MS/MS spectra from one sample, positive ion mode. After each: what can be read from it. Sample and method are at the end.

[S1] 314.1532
314.1503: 169 "precursor" | 268.0934: 31 | 202.0904: 69
201.0883: 999 | 198.0957: 32 | 197.0937: 328 "C6H17N2O3S+"
185.0962: 85 "C13H13O+" | 169.1026: 164 | 166.0666: 42
157.1051: 237 "C9H17S+" | 155.0905: 284 | 141.1122: 40
120.0600: 81 | 116.0483: 189 "C8H6N+" | 112.0929: 210
98.0798: 99 | 86.0804: 325
Result: Tentative composition C14H24N3O3S+. This ion alone may not settle the call. Retention 2.4 min.

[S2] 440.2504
228.1363: 64 | 214.1269: 124 | 213.1240: 999 "C10H17N2O3+"
212.1431: 35 | 201.1390: 44 "C13H17N2+" | 200.1396: 169 "C9H18N3O2+"
183.1512: 32 | 169.1301: 52 | 156.0983: 30
156.0768: 31 | 155.1179: 38 | 141.1034: 62 "C7H13N2O+"
116.0707: 65 "C5H10NO2+" | 86.0967: 50 "C5H12N+"
Result: C20H34N5O6+; most likely C20H33N5O6 as [M+H]+. No structure assigned. Class: Polypeptides. Retention 1.2 min.
Structure candidates for C20H33N5O6 [M+H]+, most likely first: CCC(C)C(NC(=O)C(N)CC(N)=O)C(=O)N1CCCC1C(=O)N1CCCC1C(=O)O (in silico) 0.13; other 0.87

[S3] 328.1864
328.1880: 131 "precursor" | 326.2070: 186 | 229.1544: 186 "C11H21N2O3+ (loss of C4H5NO2)"
215.1025: 304 "C9H15N2O4+" | 214.1276: 71 | 213.1225: 614 "C10H17N2O3+"
211.1456: 153 | 195.1105: 423 | 185.1254: 158
183.1473: 149 "C10H19N2O+" | 173.0917: 711 "C7H13N2O3+" | 167.1166: 137 "C9H15N2O+"
139.1235: 157 "C8H15N2+" | 129.1096: 107 | 128.1052: 999
116.0703: 636 "C5H10NO2+" | 86.0955: 142 "C5H12N+" | 83.0617: 77
Result: C15H26N3O5+; most likely C15H25N3O5 as [M+H]+. No structure assigned. Retention 1.4 min.

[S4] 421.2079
283.0964: 33 | 213.0859: 325 "C9H13N2O4+" | 212.1102: 106
211.1073: 999 "C10H15N2O3+" | 183.1171: 100 "C14H15+" | 154.0460: 36
136.0518: 199 | 120.0593: 220 | 116.0499: 89 "C8H6N+"
86.0818: 33
Result: Tentative composition C20H29N4O6+. This scan alone may not settle the call. Retention 2.4 min.

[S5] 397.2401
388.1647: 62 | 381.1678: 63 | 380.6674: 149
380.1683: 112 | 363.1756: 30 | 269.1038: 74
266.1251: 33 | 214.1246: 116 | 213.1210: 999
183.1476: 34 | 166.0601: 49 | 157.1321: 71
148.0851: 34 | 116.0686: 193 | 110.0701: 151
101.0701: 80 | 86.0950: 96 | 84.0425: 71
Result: By mass alone: 101.0701 C4H9N2O+, 86.0950 C5H12N+. Formula: undetermined. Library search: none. Retention 2.3 min.

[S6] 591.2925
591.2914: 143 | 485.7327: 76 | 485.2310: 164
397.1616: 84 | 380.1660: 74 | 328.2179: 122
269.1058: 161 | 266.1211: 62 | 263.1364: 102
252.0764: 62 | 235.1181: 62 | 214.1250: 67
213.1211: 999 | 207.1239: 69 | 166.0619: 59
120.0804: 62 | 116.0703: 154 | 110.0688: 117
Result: By mass alone: 120.0804 C8H10N+, 116.0703 C5H10NO2+. Formula: undetermined. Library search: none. Retention 2.3 min.

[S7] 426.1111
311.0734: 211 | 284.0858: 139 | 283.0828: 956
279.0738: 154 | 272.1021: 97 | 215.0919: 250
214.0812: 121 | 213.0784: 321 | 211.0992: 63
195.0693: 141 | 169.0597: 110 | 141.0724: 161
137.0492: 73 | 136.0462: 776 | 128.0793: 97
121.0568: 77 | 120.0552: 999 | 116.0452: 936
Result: Tentative formulas, best first: C21H20N3O5S+ (92% of fragment height). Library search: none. Retention 2.4 min.

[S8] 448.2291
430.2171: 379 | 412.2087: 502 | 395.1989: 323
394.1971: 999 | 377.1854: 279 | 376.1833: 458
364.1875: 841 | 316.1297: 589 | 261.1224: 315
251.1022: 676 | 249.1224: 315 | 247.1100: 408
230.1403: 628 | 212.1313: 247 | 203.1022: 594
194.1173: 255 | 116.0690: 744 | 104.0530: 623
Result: Mass differences fit H2O to 430.2171, 2 H2O to 412.2087, 3 H2O to 394.1971. By mass alone: 116.0690 C5H10NO2+. Formula: undetermined. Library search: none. Retention 1.2 min.

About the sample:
Organism listed for the study: Homo sapiens
Acquired on: maXis
Method: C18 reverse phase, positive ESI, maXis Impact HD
Material: culture supernatant
Extract: SPE, 100% methanol elution
Setting: anaerobic
Medium: tryptic soy broth
Strain: Clostridium cadaveris CC40 001C
Title: HMP cultures full set
MassIVE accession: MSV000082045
